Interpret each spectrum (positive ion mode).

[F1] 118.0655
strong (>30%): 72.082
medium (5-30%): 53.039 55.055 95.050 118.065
Ion formula probably C8H8N+. This scan alone may not settle the call. Some main peaks are unassigned, so the spectrum may be mixed. Elutes at 5.3 min.

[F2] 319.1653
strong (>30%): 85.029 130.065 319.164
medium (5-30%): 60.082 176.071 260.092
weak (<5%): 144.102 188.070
Candidate ion formulas, none certain: C17H23N2O4+ (51% of fragment height). Under C17H23N2O4+: peaks explained: 176.071 C10H10NO2+, 130.065 C9H8N+, 85.029 C4H5O2+, 60.082 C3H10N+. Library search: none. Elutes at 5.2 min.

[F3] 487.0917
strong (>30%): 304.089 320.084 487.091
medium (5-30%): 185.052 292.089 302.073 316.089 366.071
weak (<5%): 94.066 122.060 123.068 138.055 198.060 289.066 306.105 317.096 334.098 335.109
Low-mass fragments fit 122.060 C7H8NO+, 94.066 C6H8N+. No formula scored well. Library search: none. Elutes at 5.2 min.

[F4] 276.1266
strong (>30%): 276.126 [C12H22NO4S+ (precursor)]
medium (5-30%): 56.050 [C3H6N+] 58.996 [C2H3S+] 67.055 [C5H7+] 86.007 [C3H4NS+] 86.991 [C3H3OS+] 93.070 [C7H9+] 97.011 [C5H5S+] 109.101 [C8H13+] 132.011 [C4H6NO2S+] 154.123 [C9H16NO+] 172.133 [C9H18NO2+] 212.110 [C11H18NOS+ (loss of CH2O2 + H2O)] 230.121 [C11H20NO2S+ (loss of CH2O2)] 258.116 259.100
weak (<5%): 76.022 [C2H6NS+] 195.084 [C11H15OS+ (loss of CH7NO3)]
[M+H]+ of C12H21NO4S; best candidate, uncertain: 2-(7-carboxyheptyl)-1,3-thiazolidine-4-carboxylic acid, O=C(O)CCCCCCCC1NC(C(=O)O)CS1. Class: Carboxylic acids and derivatives. Elutes at 5.3 min.
Candidates for C12H21NO4S [M+H]+, with the chance of each: 2-(7-carboxyheptyl)-1,3-thiazolidine-4-carboxylic acid, O=C(O)CCCCCCCC1NC(C(=O)O)CS1, p=0.68 | none of these, p=0.32

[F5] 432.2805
strong (>30%): 89.060 [C4H9O2+ (piece *CCOCCO)] 133.086 [C6H13O3+ (piece *CCOCCOCCO)] 415.253 432.280 [C18H42NO10+ (precursor)]
weak (<5%): 87.045 177.113 238.289 299.016 322.128 387.391 414.125
Likely Nonaethylene glycol, OCCOCCOCCOCCOCCOCCOCCOCCOCCO (C18H38O10, [M+NH4]+). Class: Organooxygen compounds. Elutes at 5.2 min.
Candidates for C18H38O10 [M+NH4]+, with the chance of each: Nonaethylene glycol, OCCOCCOCCOCCOCCOCCOCCOCCOCCO, p=0.85 | none of these, p=0.15

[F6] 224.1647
strong (>30%): 178.159 [C12H20N+ (loss of CH2O2)] 224.164 [C13H22NO2+ (precursor)]
medium (5-30%): 110.097 [C7H12N+]
weak (<5%): 69.071 [C5H9+] 93.070 [C7H9+] 109.089 122.097 [C8H12N+] 155.975 177.956 200.972
C13H22NO2+; most likely C13H21NO2 as [M+H]+. No structure assigned. Class: Carboxylic acids and derivatives. Elutes at 5.2 min.

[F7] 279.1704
strong (>30%): 86.097 [C5H12N+] 120.081 [C8H10N+]
medium (5-30%): 166.086 [C9H12NO2+] 279.169 [C15H23N2O3+ (precursor)]
weak (<5%): 103.055 123.079 132.102 149.024 199.062 233.166
Tentatively H-Phe-Leu-OH, CC(C)CC(NC(=O)C(N)Cc1ccccc1)C(=O)O or a related isomer (C15H22N2O3, [M+H]+). Class: Carboxylic acids and derivatives. Elutes at 5.2 min.

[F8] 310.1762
strong (>30%): 84.045 [C4H6NO+] 130.050 [C5H8NO3+] 265.118
medium (5-30%): 57.071 [C4H9+] 83.061 [C4H7N2+] 91.055 [C7H7+] 129.066 [C5H9N2O2+] 136.076 [C8H10NO+] 147.076 [C5H11N2O3+] 247.107 248.092
weak (<5%): 67.055 72.938 81.070 101.060 101.071 208.006 239.237
C15H24N3O4+; most likely C15H20N2O4 as [M+NH4]+. No structure assigned. Class: Carboxylic acids and derivatives. Elutes at 5.3 min.
Candidates for C15H20N2O4 [M+NH4]+, with the chance of each: Phenyl-butyryl-glutamine, NC(=O)CCC(NC(=O)CCCc1ccccc1)C(=O)O, p=0.14 | none of these, p=0.86

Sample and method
Sample origin: Homo sapiens
Study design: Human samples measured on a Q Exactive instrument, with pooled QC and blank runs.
Method: Q Exactive
Study: data grenoble-08-06-2020-blabla
MassIVE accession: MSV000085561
